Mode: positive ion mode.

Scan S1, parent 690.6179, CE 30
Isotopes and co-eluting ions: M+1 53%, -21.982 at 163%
369.3514;100% "C27H45+"
161.1327;35% "C12H17+"
149.0822;22%
100.9744;26%
Call: Probably CE 20:4, C47H76O2, as [M+NH4]+. Confidence 0.83. Elutes at 3.7 min.

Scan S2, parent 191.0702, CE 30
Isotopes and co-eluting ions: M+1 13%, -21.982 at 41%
149.0234;100% "C8H5O3+"
91.5540;5%
Call: Ion formula probably C11H11O3+. This scan alone may not settle the call. Confidence 0.86. Elutes at 3.7 min.

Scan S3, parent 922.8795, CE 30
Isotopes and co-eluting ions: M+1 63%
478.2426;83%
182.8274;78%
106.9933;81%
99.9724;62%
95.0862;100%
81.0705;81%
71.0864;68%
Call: C58H116NO6+; most likely C58H112O6 as [M+NH4]+. No structure assigned. Some main peaks are unassigned, so the spectrum may be mixed. Elutes at 3.8 min.

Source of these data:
Species: Homo sapiens
MS platform: Thermo Q Exactive Orbitrap
Extract: methanol
Material: whole blood
Method: reversed-phase C18, positive mode
Clinical group: maple syrup urine disease
This injection: sample source: Whole blood; chromatography: Reversed phase; Phenomenex Kinetex C18 (30 x 2.1mm,1.7um)
Project: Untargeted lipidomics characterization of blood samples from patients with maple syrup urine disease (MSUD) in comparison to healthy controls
